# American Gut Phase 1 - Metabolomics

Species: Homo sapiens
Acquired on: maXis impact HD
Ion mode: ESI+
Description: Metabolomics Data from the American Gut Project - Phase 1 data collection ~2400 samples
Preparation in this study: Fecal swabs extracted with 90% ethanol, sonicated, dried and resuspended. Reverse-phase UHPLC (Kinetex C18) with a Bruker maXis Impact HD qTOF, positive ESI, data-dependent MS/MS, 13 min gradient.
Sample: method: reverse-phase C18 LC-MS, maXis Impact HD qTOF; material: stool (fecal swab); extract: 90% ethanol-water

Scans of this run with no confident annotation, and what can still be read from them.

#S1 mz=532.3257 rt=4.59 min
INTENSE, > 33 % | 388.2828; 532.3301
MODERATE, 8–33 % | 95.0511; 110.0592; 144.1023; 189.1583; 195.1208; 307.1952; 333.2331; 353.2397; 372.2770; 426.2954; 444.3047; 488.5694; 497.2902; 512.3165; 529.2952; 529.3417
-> Precursor loses HF to 512.3165. Formula: undetermined. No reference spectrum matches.

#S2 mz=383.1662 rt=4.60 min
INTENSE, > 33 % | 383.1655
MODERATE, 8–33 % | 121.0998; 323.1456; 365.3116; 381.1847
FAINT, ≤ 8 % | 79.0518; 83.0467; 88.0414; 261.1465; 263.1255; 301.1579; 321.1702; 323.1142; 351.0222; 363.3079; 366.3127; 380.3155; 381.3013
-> Tentative composition C17H28NaO8+. A better scan would help confirm this.

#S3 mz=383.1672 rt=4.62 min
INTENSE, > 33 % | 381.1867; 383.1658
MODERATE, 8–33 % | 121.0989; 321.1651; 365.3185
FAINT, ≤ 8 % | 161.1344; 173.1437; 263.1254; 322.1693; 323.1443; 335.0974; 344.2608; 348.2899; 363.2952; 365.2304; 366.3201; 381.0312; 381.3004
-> Tentative composition C17H28NaO8+. A better scan would help confirm this.
